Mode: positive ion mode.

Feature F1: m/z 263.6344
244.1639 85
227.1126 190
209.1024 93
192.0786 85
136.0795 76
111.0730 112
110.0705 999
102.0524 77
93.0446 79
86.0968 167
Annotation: Not annotated. Retention 0.8 min.

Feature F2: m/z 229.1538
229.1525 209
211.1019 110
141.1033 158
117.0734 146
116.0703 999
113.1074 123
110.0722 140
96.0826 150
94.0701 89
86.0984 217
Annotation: Likely formula C11H20N2O3 ([M+H]+, ion C11H21N2O3+). Class: Carboxylic acids and derivatives. Retention 0.8 min.
Fragment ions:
- m/z 229.1525 C11H21N2O3+ (precursor)
- m/z 116.0703 C5H10NO2+
- m/z 113.1074 C6H13N2+

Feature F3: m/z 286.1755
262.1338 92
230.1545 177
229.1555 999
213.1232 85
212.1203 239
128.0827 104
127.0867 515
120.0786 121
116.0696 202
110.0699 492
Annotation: Ion formula probably C13H24N3O4+. Retention 1.0 min.
Fragment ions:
- m/z 127.0867 C6H11N2O+
- m/z 120.0786 C8H10N+
- m/z 116.0696 C5H10NO2+
- m/z 110.0699 C5H8N3+
Candidates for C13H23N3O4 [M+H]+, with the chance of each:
- Gly-Pro-Leu, CC(C)CC(NC(=O)C1CCCN1C(=O)CN)C(=O)O, p=0.14
- CC(C)C(NC(=O)C1CCN(C(=O)CN)CC1)C(=O)O, p=0.05
- CC(C)CC(N)C(=O)NCC(=O)N1CCCC1C(=O)O, p=0.04
- Gly-Pro-Ile, CCC(C)C(NC(=O)C1CCCN1C(=O)CN)C(=O)O, p=0.04
- none of these, p=0.73

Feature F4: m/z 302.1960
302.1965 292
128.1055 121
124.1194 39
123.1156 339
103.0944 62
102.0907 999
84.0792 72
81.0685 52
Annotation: Tentatively CC1(C)CC(OC(=O)CCC(=O)O)CC(C)(C)N1CCO (C15H27NO5, [M+H]+). Retention 1.0 min.
Fragment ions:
- m/z 302.1965 C15H28NO5+ (precursor)
- m/z 128.1055 C7H14NO+
- m/z 123.1156 C9H15+
- m/z 102.0907 C5H12NO+
- m/z 84.0792 C5H10N+
- m/z 81.0685 C6H9+
Candidates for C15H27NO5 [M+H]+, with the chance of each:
- CC1(C)CC(OC(=O)CCC(=O)O)CC(C)(C)N1CCO, p=0.65
- CC1(C)CC(O)CC(C)(C)N1CCOC(=O)CCC(=O)O, p=0.05
- CCON1C(C)(C)CC(OC(=O)CCC(=O)O)CC1(C)C, p=0.04
- CC(O)N1C(C)(C)CC(OC(=O)CCC(=O)O)CC1(C)C, p=0.03
- none of these, p=0.23

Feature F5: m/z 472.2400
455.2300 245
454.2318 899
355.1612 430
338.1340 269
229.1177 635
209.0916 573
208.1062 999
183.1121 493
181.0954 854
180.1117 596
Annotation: Likely formula C20H33N5O8 ([M+H]+, ion C20H34N5O8+). Retention 1.1 min.
Fragment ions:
- m/z 338.1340 C15H20N3O6+
- m/z 229.1177 C10H17N2O4+
- m/z 209.0916 C10H13N2O3+
- m/z 208.1062 C10H14N3O2+
- m/z 183.1121 C9H15N2O2+
- m/z 181.0954 C9H13N2O2+
- m/z 180.1117 C9H14N3O+
Candidates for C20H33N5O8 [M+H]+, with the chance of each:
- CC(C)C(NC(=O)C(CCC(=O)O)NC(=O)C1CCCN1C(=O)C(N)CCC(N)=O)C(=O)O (in silico), p=0.13
- CC(C)C(NC(=O)C(CCC(=O)O)NC(=O)C(CCC(N)=O)NC(=O)C1CCCN1)C(=O)O (in silico), p=0.03
- none of these, p=0.84

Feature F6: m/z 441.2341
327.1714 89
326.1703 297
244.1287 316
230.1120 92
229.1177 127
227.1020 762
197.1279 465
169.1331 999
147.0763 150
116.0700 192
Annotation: Likely formula C20H32N4O7 ([M+H]+, ion C20H33N4O7+). This scan alone may not settle the call. Retention 1.2 min.
Fragment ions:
- m/z 326.1703 C15H24N3O5+
- m/z 230.1120 C9H16N3O4+
- m/z 229.1177 C10H17N2O4+
- m/z 227.1020 C10H15N2O4+
- m/z 197.1279 C10H17N2O2+
- m/z 169.1331 C9H17N2O+
- m/z 147.0763 C5H11N2O3+
- m/z 116.0700 C5H10NO2+

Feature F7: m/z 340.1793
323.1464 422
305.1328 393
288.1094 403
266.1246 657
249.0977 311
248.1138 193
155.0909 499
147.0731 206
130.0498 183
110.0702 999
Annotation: No annotation. Retention 1.2 min.

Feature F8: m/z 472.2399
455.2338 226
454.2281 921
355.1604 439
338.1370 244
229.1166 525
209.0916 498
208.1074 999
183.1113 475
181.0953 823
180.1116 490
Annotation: Ion formula probably C20H34N5O8+. Retention 1.2 min.
Fragment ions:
- m/z 454.2281 C20H32N5O7+ (loss of H2O)
- m/z 355.1604 C15H23N4O6+
- m/z 229.1166 C10H17N2O4+
- m/z 209.0916 C10H13N2O3+
- m/z 208.1074 C10H14N3O2+
- m/z 183.1113 C9H15N2O2+
- m/z 181.0953 C9H13N2O2+
- m/z 180.1116 C9H14N3O+
Candidates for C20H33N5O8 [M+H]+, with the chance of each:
- CC(C)C(NC(=O)C(CCC(=O)O)NC(=O)C1CCCN1C(=O)C(N)CCC(N)=O)C(=O)O (in silico), p=0.13
- CC(C)C(NC(=O)C(CCC(=O)O)NC(=O)C(CCC(N)=O)NC(=O)C1CCCN1)C(=O)O (in silico), p=0.03
- none of these, p=0.84

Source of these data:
Sample origin: Staphylococcus aureus
Instrument: impact
Run details: method: positive polarity, MS2; strain: LAC; medium: RPMI + 10% LB; time: 2.5 h
Title: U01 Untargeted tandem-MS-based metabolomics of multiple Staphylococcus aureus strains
